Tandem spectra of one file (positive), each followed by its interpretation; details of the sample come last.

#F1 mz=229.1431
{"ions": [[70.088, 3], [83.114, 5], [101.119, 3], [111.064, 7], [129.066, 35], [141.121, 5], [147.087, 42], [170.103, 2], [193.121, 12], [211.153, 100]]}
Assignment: Best ion formula, uncertain: C12H21O4+. This scan alone may not settle the call. Much of the strong signal is not assigned to this ion. Eluted at 276 s.

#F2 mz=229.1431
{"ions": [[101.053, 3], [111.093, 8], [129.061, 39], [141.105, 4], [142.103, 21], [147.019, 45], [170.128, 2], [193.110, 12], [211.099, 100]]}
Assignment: Best ion formula, uncertain: C12H21O4+. This scan alone may not settle the call. Much of the strong signal is not assigned to this ion. Eluted at 276 s.

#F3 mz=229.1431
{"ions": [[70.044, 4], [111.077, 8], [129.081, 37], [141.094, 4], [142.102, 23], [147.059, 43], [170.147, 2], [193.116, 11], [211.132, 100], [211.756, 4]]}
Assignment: Likely formula C12H20O4 ([M+H]+, ion C12H21O4+). Much of the strong signal is not assigned to this ion. Eluted at 278 s.

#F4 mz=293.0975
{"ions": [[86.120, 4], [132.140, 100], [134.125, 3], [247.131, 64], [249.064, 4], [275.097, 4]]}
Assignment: Best ion formula, uncertain: C10H17N2O8+. This ion alone may not settle the call. Much of the strong signal is not assigned to this ion. Eluted at 278 s.

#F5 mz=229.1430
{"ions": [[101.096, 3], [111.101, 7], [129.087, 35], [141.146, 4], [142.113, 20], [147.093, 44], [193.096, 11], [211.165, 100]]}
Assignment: Best ion formula, uncertain: C12H21O4+. This scan alone may not settle the call. Much of the strong signal is not assigned to this ion. Eluted at 279 s.

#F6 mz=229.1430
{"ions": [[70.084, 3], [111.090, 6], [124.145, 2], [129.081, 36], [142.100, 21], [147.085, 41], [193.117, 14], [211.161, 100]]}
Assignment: Best ion formula, uncertain: C12H21O4+. This scan alone may not settle the call. Much of the strong signal is not assigned to this ion. Eluted at 280 s.

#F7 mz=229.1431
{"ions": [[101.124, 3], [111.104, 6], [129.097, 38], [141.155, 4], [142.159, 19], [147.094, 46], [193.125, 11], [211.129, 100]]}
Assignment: Best ion formula, uncertain: C12H21O4+. Eluted at 281 s.

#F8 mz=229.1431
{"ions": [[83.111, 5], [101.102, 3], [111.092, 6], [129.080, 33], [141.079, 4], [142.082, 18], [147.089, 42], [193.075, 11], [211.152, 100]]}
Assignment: Best ion formula, uncertain: C12H21O4+. This scan alone may not settle the call. Much of the strong signal is not assigned to this ion. Eluted at 282 s.

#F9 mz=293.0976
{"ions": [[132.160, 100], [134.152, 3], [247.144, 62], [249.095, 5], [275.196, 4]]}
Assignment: Best ion formula, uncertain: C10H17N2O8+. This ion alone may not settle the call. Much of the strong signal is not assigned to this ion. Eluted at 282 s.

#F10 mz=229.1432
{"ions": [[70.086, 3], [83.103, 5], [111.085, 6], [129.084, 36], [141.077, 4], [142.117, 18], [147.050, 43], [193.121, 13, "C12H17O2+ (2 H2O lost)"], [211.135, 100, "C12H19O3+ (H2O lost)"]]}
Assignment: Best ion formula, uncertain: C12H21O4+. Estimated probability 0.57. Eluted at 284 s.

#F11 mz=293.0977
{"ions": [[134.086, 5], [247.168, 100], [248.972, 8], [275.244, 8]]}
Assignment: Best ion formula, uncertain: C10H17N2O8+. This ion alone may not settle the call. Much of the strong signal is not assigned to this ion. Eluted at 284 s.

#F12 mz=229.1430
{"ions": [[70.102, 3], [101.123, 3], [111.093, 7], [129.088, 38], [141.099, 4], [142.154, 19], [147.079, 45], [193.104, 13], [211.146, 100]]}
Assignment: Best ion formula, uncertain: C12H21O4+. This scan alone may not settle the call. Much of the strong signal is not assigned to this ion. Eluted at 285 s.

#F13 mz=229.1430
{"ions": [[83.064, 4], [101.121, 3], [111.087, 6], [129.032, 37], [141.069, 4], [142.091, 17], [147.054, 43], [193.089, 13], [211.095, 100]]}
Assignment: Composition C12H21O4+; not identified further. This scan alone may not settle the call. Much of the strong signal is not assigned to this ion. Eluted at 286 s.

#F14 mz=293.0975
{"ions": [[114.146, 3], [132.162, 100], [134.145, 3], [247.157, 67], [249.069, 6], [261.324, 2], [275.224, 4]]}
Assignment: Best ion formula, uncertain: C10H17N2O8+. This ion alone may not settle the call. Much of the strong signal is not assigned to this ion. Eluted at 286 s.

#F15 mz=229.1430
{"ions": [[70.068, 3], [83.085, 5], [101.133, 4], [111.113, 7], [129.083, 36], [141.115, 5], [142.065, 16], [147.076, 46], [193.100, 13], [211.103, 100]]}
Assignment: Best ion formula, uncertain: C12H21O4+. This scan alone may not settle the call. Much of the strong signal is not assigned to this ion. Eluted at 287 s.

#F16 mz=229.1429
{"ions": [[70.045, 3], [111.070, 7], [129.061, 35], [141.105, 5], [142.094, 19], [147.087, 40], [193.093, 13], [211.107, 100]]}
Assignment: Best ion formula, uncertain: C12H21O4+. This scan alone may not settle the call. Much of the strong signal is not assigned to this ion. Eluted at 288 s.

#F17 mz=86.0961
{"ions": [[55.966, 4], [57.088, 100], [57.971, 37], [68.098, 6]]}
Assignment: Best ion formula, uncertain: C5H12N+. This scan alone may not settle the call. Much of the strong signal is not assigned to this ion. Eluted at 289 s.

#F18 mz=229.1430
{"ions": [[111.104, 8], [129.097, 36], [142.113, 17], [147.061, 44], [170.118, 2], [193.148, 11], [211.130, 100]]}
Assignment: Best ion formula, uncertain: C12H21O4+. This scan alone may not settle the call. Much of the strong signal is not assigned to this ion. Eluted at 289 s.

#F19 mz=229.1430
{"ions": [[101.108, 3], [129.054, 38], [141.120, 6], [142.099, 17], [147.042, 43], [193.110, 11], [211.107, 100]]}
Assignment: Best ion formula, uncertain: C12H21O4+. This scan alone may not settle the call. Much of the strong signal is not assigned to this ion. Eluted at 290 s.

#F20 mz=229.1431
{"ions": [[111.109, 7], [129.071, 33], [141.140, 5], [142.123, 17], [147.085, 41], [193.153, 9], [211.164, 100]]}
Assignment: Best ion formula, uncertain: C12H21O4+. This scan alone may not settle the call. Much of the strong signal is not assigned to this ion. Eluted at 291 s.

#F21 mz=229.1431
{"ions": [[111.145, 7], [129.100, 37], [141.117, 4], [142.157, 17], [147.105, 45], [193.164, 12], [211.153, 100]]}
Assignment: Best ion formula, uncertain: C12H21O4+. This scan alone may not settle the call. Much of the strong signal is not assigned to this ion. Eluted at 292 s.

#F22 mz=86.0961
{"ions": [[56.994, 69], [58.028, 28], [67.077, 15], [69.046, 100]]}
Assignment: Best ion formula, uncertain: C5H12N+. This scan alone may not settle the call. Much of the strong signal is not assigned to this ion. Eluted at 293 s.

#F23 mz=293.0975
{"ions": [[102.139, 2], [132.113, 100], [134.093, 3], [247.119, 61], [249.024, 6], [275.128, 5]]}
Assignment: Best ion formula, uncertain: C10H17N2O8+. This ion alone may not settle the call. Much of the strong signal is not assigned to this ion. Eluted at 293 s.

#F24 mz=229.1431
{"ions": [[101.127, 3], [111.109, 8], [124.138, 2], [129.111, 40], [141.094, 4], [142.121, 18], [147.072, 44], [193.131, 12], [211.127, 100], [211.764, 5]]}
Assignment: Best ion formula, uncertain: C12H21O4+. This scan alone may not settle the call. Much of the strong signal is not assigned to this ion. Eluted at 294 s.

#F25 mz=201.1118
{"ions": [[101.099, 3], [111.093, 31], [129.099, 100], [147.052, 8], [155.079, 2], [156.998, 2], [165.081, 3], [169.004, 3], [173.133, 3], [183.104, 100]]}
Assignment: Best ion formula, uncertain: C10H17O4+. This scan alone may not settle the call. Much of the strong signal is not assigned to this ion. Eluted at 294 s.

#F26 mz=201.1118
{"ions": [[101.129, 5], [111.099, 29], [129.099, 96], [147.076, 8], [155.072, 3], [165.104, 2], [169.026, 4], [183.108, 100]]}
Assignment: Best ion formula, uncertain: C10H17O4+. This scan alone may not settle the call. Much of the strong signal is not assigned to this ion. Eluted at 295 s.

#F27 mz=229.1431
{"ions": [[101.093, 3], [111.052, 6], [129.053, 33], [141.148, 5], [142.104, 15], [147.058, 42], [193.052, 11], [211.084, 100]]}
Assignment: Composition C12H21O4+; not identified further. This scan alone may not settle the call. Much of the strong signal is not assigned to this ion. Eluted at 296 s.

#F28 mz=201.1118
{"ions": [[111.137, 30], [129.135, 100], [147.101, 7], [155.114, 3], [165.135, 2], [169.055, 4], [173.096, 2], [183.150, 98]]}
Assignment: Best ion formula, uncertain: C10H17O4+. This scan alone may not settle the call. Much of the strong signal is not assigned to this ion. Eluted at 296 s.

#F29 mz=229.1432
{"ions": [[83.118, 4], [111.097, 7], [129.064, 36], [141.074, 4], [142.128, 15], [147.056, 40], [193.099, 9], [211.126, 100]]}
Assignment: Best ion formula, uncertain: C12H21O4+. This scan alone may not settle the call. Much of the strong signal is not assigned to this ion. Eluted at 297 s.

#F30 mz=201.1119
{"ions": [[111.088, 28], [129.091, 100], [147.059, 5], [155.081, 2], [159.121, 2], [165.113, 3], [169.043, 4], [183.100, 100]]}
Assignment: Best ion formula, uncertain: C10H17O4+. This scan alone may not settle the call. Eluted at 297 s.

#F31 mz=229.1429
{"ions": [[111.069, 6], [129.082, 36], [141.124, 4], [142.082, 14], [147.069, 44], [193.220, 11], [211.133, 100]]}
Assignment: Best ion formula, uncertain: C12H21O4+. This scan alone may not settle the call. Much of the strong signal is not assigned to this ion. Eluted at 298 s.

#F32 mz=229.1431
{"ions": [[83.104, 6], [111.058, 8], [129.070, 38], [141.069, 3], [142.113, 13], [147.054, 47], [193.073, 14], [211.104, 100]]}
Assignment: Best ion formula, uncertain: C12H21O4+. This scan alone may not settle the call. Much of the strong signal is not assigned to this ion. Eluted at 299 s.

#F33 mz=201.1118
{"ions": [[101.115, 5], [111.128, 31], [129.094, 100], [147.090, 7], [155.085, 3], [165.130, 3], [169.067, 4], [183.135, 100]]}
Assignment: Best ion formula, uncertain: C10H17O4+. This scan alone may not settle the call. Much of the strong signal is not assigned to this ion. Eluted at 299 s.

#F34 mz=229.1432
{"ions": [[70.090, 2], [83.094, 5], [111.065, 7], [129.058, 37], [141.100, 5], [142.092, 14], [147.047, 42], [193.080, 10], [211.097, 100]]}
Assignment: Best ion formula, uncertain: C12H21O4+. This scan alone may not settle the call. Much of the strong signal is not assigned to this ion. Eluted at 300 s.

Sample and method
Sample origin: Homo sapiens
Instrument: LTQ Orbitrap Velos (Thermo Scientific)
Material: maternal plasma
Title: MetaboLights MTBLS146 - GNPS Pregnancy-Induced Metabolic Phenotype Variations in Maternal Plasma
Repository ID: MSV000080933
